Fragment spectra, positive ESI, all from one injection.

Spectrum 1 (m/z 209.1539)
1) 71.049/28.0 (C4H7O+)
2) 93.070/24.5 (C7H9+)
3) 95.086/40.0 (C7H11+)
4) 99.044/37.5 (C5H7O2+)
5) 99.080/26.5 (C6H11O+)
6) 105.034/35.3 (C7H5O+)
7) 105.070/19.9 (C8H9+)
8) 107.086/33.4 (C8H11+)
9) 121.065/29.8 (C8H9O+ (C5H12O lost))
10) 121.101/29.3 (C9H13+ (C4H8O2 lost))
11) 123.081/56.1 (C8H11O+ (C5H10O lost))
12) 125.060/53.2 (C7H9O2+ (C6H12 lost))
13) 133.101/44.1 (C10H13+ (C3H8O2 lost))
14) 135.081/27.4 (C9H11O+ (C4H10O lost))
15) 149.060/100.0
16) 151.112/69.2 (C10H15O+ (C3H6O lost))
17) 193.123/45.7 (C12H17O2+ (CH4 lost))
18) 209.154/21.0 (C13H21O2+ (precursor))
What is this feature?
C13H21O2+; most likely C13H20O2 as [M+H]+. No structure assigned. Estimated probability 0.93. Retention 166 s.
Structure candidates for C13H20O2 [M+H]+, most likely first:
- hydroxy-beta-ionone, CC(=O)C=CC1=C(C)CC(O)CC1(C)C, p=0.05
- CC(=O)C=CC12OC1(C)CCCC2(C)C, p=0.05
- other, p=0.90

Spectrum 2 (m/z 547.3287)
1) 50.991/3.2
2) 55.055/7.2 (C4H7+)
3) 59.050/3.2
4) 83.086/4.7 (C6H11+)
5) 89.889/3.0
6) 91.888/3.8
7) 97.065/3.4
8) 107.086/4.6 (C8H11+)
9) 130.015/3.3
10) 164.862/3.8
11) 180.102/3.3
12) 208.831/3.6
13) 255.149/91.0 (C16H19N2O+)
14) 256.153/13.7
15) 390.273/4.3
16) 422.244/100.0 (C25H32N3O3+)
17) 423.246/24.5
18) 547.329/13.3 (C32H43N4O4+ (precursor))
What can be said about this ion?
C32H43N4O4+; most likely C32H42N4O4 as [M+H]+. No structure assigned. Class: Tetrapyrroles and derivatives. Estimated probability 0.78. Retention 248 s.

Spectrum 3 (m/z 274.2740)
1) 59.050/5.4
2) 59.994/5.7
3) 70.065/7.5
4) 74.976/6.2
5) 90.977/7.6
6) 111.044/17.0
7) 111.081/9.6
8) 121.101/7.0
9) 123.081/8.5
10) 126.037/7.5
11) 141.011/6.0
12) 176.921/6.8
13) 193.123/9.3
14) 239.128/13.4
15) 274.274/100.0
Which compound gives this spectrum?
Composition C16H36NO2+; not identified further. This scan alone may not settle the call. Retention 399 s.

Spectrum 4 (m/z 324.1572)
1) 67.055/11.2 (C5H7+)
2) 71.049/8.2 (C4H7O+)
3) 95.086/12.8 (C7H11+)
4) 99.044/14.6 (C5H7O2+)
5) 109.065/14.2 (C7H9O+)
6) 111.081/8.3 (C7H11O+)
7) 123.081/10.1 (C8H11O+)
8) 133.101/13.2 (C10H13+)
9) 137.097/9.0 (C9H13O+)
10) 145.102/10.6 (C11H13+)
11) 149.060/44.8 (C9H9O2+)
12) 149.096/12.3 (C10H13O+)
13) 159.117/8.4 (C12H15+)
14) 165.091/13.5 (C10H13O2+)
15) 261.186/8.8
16) 271.169/11.6 (C18H23O2+ (NNaO lost))
17) 289.180/9.6
18) 324.157/100.0 (C18H23NNaO3+ (precursor))
Which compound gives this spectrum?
Ion formula probably C18H23NNaO3+. This scan alone may not settle the call. Estimated probability 0.79. Retention 241 s.

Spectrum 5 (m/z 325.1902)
1) 70.065/15.2 (C4H8N+)
2) 72.081/7.5 (C4H10N+)
3) 80.050/12.9 (C5H6N+)
4) 84.081/12.1 (C5H10N+)
5) 86.097/14.5 (C5H12N+)
6) 89.060/6.5
7) 101.060/9.1 (C5H9O2+)
8) 109.065/7.5 (C7H9O+)
9) 116.071/6.7 (C5H10NO2+)
10) 120.081/10.2 (C8H10N+)
11) 121.065/6.5 (C8H9O+)
12) 130.086/6.1 (C6H12NO2+)
13) 146.093/89.4
14) 180.102/100.0 (C10H14NO2+)
15) 181.097/33.9 (C9H13N2O2+)
16) 181.105/9.9
17) 307.165/8.0
18) 325.192/35.2 (C20H25N2O2+ (precursor))
What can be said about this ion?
Ion formula probably C20H25N2O2+. This scan alone may not settle the call. Estimated probability 0.74. Retention 149 s.

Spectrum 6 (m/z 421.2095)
1) 67.055/24.9 (C5H7+)
2) 71.086/16.0 (C5H11+)
3) 81.070/36.5 (C6H9+)
4) 93.070/20.2 (C7H9+)
5) 95.086/22.0 (C7H11+)
6) 97.101/14.0 (C7H13+)
7) 99.080/14.3 (C6H11O+)
8) 103.039/14.5 (C4H7O3+)
9) 107.086/16.7 (C8H11+)
10) 109.101/21.0 (C8H13+)
11) 125.096/28.6 (C8H13O+)
12) 151.112/14.6 (C10H15O+)
13) 173.118/33.8 (C9H17O3+)
14) 179.144/14.1 (C12H19O+)
15) 189.112/18.1 (C9H17O4+)
16) 195.139/16.3 (C12H19O2+)
17) 277.216/25.4
18) 421.210/100.0 (C23H30N2NaO4+ (precursor))
Annotation?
C23H30N2NaO4+; most likely C23H30N2O4 as [M+Na]+. No structure assigned. This ion alone may not settle the call. Estimated probability 0.76. Retention 228 s.

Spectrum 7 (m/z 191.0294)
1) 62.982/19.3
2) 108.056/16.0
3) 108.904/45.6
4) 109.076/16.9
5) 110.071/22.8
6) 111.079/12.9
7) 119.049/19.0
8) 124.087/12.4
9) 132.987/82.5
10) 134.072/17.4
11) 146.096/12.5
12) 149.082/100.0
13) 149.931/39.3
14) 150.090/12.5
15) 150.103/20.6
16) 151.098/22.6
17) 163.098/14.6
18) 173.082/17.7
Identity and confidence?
Unassigned. Retention 423 s.

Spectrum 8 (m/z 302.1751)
1) 86.097/69.0 (C5H12N+)
2) 93.070/17.7 (C7H9+)
3) 97.065/14.5 (C6H9O+)
4) 99.044/13.6 (C5H7O2+)
5) 107.086/19.8 (C8H11+)
6) 112.076/31.9 (C6H10NO+)
7) 121.101/26.3 (C9H13+)
8) 123.044/36.4 (C7H7O2+)
9) 123.081/12.5 (C8H11O+)
10) 135.117/12.5 (C10H15+)
11) 149.060/18.9 (C9H9O2+)
12) 175.076/13.2 (C11H11O2+)
13) 180.138/29.1 (C11H18NO+)
14) 189.091/18.7 (C12H13O2+)
15) 243.149/39.4
16) 249.185/79.7
17) 261.110/47.0
18) 302.175/100.0 (C18H24NO3+ (precursor))
What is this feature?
C18H24NO3+; most likely C18H23NO3 as [M+H]+. No structure assigned. Estimated probability 0.81. Retention 237 s.
Structure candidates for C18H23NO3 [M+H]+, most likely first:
- O=C(C=CC=CCCc1ccc(O)c(O)c1)N1CCCCC1 (in silico), p=0.19
- other, p=0.81

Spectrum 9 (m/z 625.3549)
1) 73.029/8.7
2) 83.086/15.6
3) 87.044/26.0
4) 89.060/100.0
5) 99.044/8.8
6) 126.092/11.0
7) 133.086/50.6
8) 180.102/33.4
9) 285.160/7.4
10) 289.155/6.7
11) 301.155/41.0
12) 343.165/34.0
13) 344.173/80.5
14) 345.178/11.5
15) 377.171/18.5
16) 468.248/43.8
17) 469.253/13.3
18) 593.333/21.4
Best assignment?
Small ions: 133.086 C6H13O3+, 126.092 C7H12NO+, 99.044 C5H7O2+, 89.060 C4H9O2+, 87.044 C4H7O2+, 83.086 C6H11+, 73.029 C3H5O2+. Commonly read as 133.086 (polyethylene glycol unit), 89.060 (polyethylene glycol unit), though other structures fit. Retention 201 s.

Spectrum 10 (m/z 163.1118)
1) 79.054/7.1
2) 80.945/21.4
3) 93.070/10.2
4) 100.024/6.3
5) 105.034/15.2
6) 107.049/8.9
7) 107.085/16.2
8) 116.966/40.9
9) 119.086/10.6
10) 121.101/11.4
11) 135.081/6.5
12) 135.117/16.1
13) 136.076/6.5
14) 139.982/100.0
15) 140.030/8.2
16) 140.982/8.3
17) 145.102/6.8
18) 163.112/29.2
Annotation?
Ion formula probably C11H15O+. Some main peaks are unassigned, so the spectrum may be mixed. Retention 156 s.

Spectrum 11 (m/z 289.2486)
1) 90.977/54.0
2) 91.054/5.2 (C7H7+)
3) 95.086/6.7 (C7H11+)
4) 101.060/4.9 (C5H9O2+)
5) 109.065/5.1 (C7H9O+)
6) 121.101/5.7 (C9H13+)
7) 123.081/4.8 (C8H11O+)
8) 163.148/5.0 (C12H19+)
9) 166.086/5.5
10) 169.086/4.4
11) 173.133/4.2
12) 180.175/6.5 (C12H22N+)
13) 208.170/6.2 (C13H22NO+ (C2H11NO2 lost))
14) 209.154/3.8
15) 220.935/16.4
16) 226.180/100.0 (C13H24NO2+ (C2H9NO lost))
17) 227.183/14.9
18) 244.191/5.9 (C13H26NO3+ (C2H7N lost))
Identity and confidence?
Ion formula probably C15H33N2O3+. Estimated probability 0.61. Retention 229 s.

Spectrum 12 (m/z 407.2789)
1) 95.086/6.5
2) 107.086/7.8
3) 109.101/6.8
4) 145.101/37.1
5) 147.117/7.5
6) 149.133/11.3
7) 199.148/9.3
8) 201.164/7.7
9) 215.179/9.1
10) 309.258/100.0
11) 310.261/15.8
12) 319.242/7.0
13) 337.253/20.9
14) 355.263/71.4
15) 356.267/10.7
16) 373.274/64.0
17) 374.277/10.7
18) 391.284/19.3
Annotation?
Ion formula probably C24H39O5+. Retention 278 s.

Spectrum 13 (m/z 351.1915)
1) 55.055/4.5 (C4H7+)
2) 70.066/9.0 (C4H8N+)
3) 84.045/3.7 (C4H6NO+)
4) 84.081/9.7 (C5H10N+)
5) 86.097/12.1 (C5H12N+)
6) 97.065/3.6 (C6H9O+)
7) 116.071/6.2 (C5H10NO2+)
8) 120.081/12.7 (C8H10N+)
9) 129.102/4.1 (C6H13N2O+)
10) 133.077/4.8 (C8H9N2+)
11) 145.184/3.7
12) 170.081/11.2 (C8H12NO3+)
13) 182.081/6.0 (C9H12NO3+)
14) 191.082/4.2 (C10H11N2O2+)
15) 207.113/13.7 (C11H15N2O2+)
16) 233.128/19.5 (C13H17N2O2+)
17) 251.139/4.7 (C13H19N2O3+)
18) 351.192/100.0 (C18H27N2O5+ (precursor))
Identity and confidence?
C18H27N2O5+; most likely C18H26N2O5 as [M+H]+. No structure assigned. Estimated probability 0.79. Retention 141 s.

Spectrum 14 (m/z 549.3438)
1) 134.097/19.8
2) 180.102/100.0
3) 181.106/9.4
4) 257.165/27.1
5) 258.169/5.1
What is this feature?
Small ions: 134.097 C9H12N+. Tentative formulas, best first: C32H45N4O4+ 0.33. Retention 260 s.

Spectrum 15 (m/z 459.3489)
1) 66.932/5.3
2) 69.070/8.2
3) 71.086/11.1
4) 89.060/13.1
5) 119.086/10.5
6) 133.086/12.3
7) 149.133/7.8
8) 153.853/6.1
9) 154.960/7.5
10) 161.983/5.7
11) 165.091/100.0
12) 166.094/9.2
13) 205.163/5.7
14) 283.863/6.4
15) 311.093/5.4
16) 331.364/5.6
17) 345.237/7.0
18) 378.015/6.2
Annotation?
Small ions: 165.091 C10H13O2+, 133.086 C6H13O3+, 119.086 C9H11+, 89.060 C4H9O2+, 71.086 C5H11+, 69.070 C5H9+. Retention 355 s.

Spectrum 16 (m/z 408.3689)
1) 57.070/6.9 (C4H9+)
2) 71.086/4.0 (C5H11+)
3) 89.060/79.7
4) 107.071/4.7 (C4H11O3+)
5) 113.059/3.5
6) 133.086/34.5
7) 149.023/3.2
8) 151.097/8.2 (C6H15O4+)
9) 177.112/10.0
10) 195.123/100.0 (C8H19O5+)
11) 196.127/11.1
12) 198.020/3.0
13) 205.044/3.2
14) 222.202/3.0
15) 267.215/3.3
16) 347.252/3.0
Best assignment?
Tentatively 2-[2-[2-(2-tetradecoxyethoxy)ethoxy]ethoxy]ethanol, CCCCCCCCCCCCCCOCCOCCOCCOCCO or a related isomer (C22H46O5, [M+NH4]+). Class: Organooxygen compounds. Estimated probability 0.62. Retention 397 s.
Structure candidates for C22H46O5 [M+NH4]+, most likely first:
- 2-[2-[2-(2-tetradecoxyethoxy)ethoxy]ethoxy]ethanol, CCCCCCCCCCCCCCOCCOCCOCCOCCO, p=0.62
- other, p=0.38

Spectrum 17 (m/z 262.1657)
1) 70.065/21.2 (C4H8N+)
2) 81.070/16.4 (C6H9+)
3) 86.096/31.9 (C5H12N+)
4) 101.060/19.2 (C5H9O2+)
5) 109.065/25.0 (C7H9O+)
6) 116.071/100.0 (C5H10NO2+)
7) 116.107/23.1 (C6H14NO+)
8) 120.081/73.7 (C8H10N+)
9) 123.081/18.2 (C8H11O+)
10) 125.060/18.8 (C7H9O2+)
11) 137.024/12.6 (C7H5O3+)
12) 146.082/24.2 (C6H12NO3+)
13) 164.092/28.1 (C6H14NO4+ (C6H10O lost))
14) 169.086/23.3 (C9H13O3+ (C3H11NO2 lost))
15) 185.081/15.6 (C9H13O4+ (C3H11NO lost))
16) 191.107/14.8 (C12H15O2+ (H9NO3 lost))
17) 209.118/24.0 (C12H17O3+ (2 H2O + NH3 lost))
18) 227.128/28.9 (C12H19O4+ (H2O + NH3 lost))
Annotation?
Ion formula probably C12H24NO5+. Estimated probability 0.59. Retention 144 s.

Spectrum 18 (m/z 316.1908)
1) 57.070/23.3 (C4H9+)
2) 67.055/18.9 (C5H7+)
3) 69.070/19.1 (C5H9+)
4) 71.086/12.7 (C5H11+)
5) 81.070/16.8 (C6H9+)
6) 86.097/100.0 (C5H12N+)
7) 95.086/22.1 (C7H11+)
8) 97.101/12.7 (C7H13+)
9) 105.034/16.0 (C7H5O+)
10) 107.086/13.0 (C8H11+)
11) 112.076/23.2 (C6H10NO+)
12) 123.117/13.9 (C9H15+)
13) 127.112/13.2 (C8H15O+)
14) 135.044/94.8 (C8H7O2+)
15) 149.060/94.3 (C9H9O2+)
16) 150.063/36.9
17) 279.233/13.7
18) 316.191/63.4 (C19H26NO3+ (precursor))
Which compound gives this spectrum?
C19H26NO3+; most likely C19H25NO3 as [M+H]+. No structure assigned. Class: Benzodioxoles. This scan alone may not settle the call. Estimated probability 0.87. Retention 310 s.
Structure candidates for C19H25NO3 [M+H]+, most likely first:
- piperettine, O=C(CCCCC=Cc1ccc2c(c1)OCO2)N1CCCCC1, p=0.14
- other, p=0.86

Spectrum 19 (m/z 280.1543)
1) 55.055/12.9 (C4H7+)
2) 81.034/1.7
3) 83.049/3.0 (C5H7O+)
4) 84.081/3.7 (C5H10N+)
5) 86.097/2.7 (C5H12N+)
6) 87.044/1.8
7) 101.060/17.1 (C5H9O2+)
8) 127.039/1.5
9) 136.076/4.7 (C8H10NO+)
10) 148.076/5.4 (C9H10NO+)
11) 180.102/47.5 (C10H14NO2+)
12) 181.105/6.9
13) 221.081/2.8 (C12H13O4+ (C3H9N lost))
14) 259.027/2.2
15) 263.092/2.0
16) 280.154/100.0 (C15H22NO4+ (precursor))
Identity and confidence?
Ion formula probably C15H22NO4+. Estimated probability 0.74. Retention 134 s.

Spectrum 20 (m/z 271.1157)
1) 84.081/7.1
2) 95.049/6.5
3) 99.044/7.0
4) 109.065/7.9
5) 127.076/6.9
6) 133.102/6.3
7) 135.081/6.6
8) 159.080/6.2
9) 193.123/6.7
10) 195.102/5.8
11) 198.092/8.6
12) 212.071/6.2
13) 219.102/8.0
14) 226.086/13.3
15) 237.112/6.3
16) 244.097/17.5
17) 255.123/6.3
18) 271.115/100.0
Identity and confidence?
Small ions: 159.080 C11H11O+, 135.081 C9H11O+, 133.102 C10H13+, 127.076 C7H11O2+, 109.065 C7H9O+, 99.044 C5H7O2+, 95.049 C6H7O+, 84.081 C5H10N+. Commonly read as 84.081 (lysine or pipecolate immonium), though other structures fit. Retention 157 s.

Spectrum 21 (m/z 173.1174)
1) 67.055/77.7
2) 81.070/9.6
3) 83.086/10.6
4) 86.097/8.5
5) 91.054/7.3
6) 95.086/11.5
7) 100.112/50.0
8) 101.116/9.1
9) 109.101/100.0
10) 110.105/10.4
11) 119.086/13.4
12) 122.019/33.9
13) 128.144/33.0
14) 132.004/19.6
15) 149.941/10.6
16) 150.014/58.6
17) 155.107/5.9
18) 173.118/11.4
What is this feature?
C9H17O3+; most likely C9H16O3 as [M+H]+. No structure assigned. Retention 250 s.

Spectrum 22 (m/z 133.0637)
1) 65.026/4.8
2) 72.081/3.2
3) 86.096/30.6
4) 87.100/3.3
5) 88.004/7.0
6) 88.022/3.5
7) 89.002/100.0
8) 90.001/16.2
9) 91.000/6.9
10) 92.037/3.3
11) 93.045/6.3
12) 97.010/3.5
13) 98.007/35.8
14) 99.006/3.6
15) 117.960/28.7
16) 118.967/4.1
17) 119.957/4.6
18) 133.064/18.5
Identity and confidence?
Small ions: 93.045 C5H5N2+, 86.096 C5H12N+. Commonly read as 86.096 (leucine or isoleucine immonium), though other structures fit. Retention 403 s.

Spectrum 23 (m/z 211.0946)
1) 55.055/24.4 (C4H7+)
2) 83.086/40.5 (C6H11+)
3) 98.984/40.5
4) 105.034/54.6 (C7H5O+)
5) 105.070/21.7 (C8H9+)
6) 107.086/23.8 (C8H11+)
7) 109.065/28.0 (C7H9O+)
8) 109.101/28.2 (C8H13+)
9) 119.086/20.7 (C9H11+ (H5NaO4 lost))
10) 126.092/45.6
11) 133.102/26.8
12) 135.117/31.9
13) 149.060/100.0
14) 153.091/25.4 (C9H13O2+ (H3NaO2 lost))
15) 179.071/59.2
16) 193.086/22.4
17) 194.118/33.1
18) 211.095/48.7 (C9H16NaO4+ (precursor))
Identity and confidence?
C9H16NaO4+; most likely C9H16O4 as [M+Na]+. No structure assigned. This scan alone may not settle the call. Estimated probability 0.78. Retention 183 s.
Structure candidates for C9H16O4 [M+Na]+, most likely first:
- Azelaic acid, O=C(O)CCCCCCCC(=O)O, p=0.09
- 4,6-dihydroxy-3,5,7-trimethyloxepan-2-one, CC1OC(=O)C(C)C(O)C(C)C1O, p=0.03
- other, p=0.88

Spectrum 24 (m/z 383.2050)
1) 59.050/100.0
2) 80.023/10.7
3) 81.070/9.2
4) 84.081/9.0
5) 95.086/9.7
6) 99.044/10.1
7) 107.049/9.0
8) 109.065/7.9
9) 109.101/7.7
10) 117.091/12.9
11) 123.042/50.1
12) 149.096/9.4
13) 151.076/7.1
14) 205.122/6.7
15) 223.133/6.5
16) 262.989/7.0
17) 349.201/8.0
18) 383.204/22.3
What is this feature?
Small ions: 151.076 C9H11O2+, 149.096 C10H13O+, 117.091 C6H13O2+, 109.101 C8H13+, 109.065 C7H9O+, 107.049 C7H7O+, 99.044 C5H7O2+, 95.086 C7H11+, 84.081 C5H10N+, 81.070 C6H9+, 59.050 C3H7O+. Retention 208 s.

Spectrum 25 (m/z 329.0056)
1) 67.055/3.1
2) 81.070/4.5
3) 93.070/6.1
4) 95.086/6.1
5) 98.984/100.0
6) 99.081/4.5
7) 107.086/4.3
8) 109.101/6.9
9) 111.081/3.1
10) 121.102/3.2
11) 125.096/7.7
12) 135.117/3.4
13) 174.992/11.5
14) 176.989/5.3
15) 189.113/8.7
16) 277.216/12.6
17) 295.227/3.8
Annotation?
Small ions: 125.096 C8H13O+, 109.101 C8H13+, 95.086 C7H11+, 93.070 C7H9+. Retention 278 s.
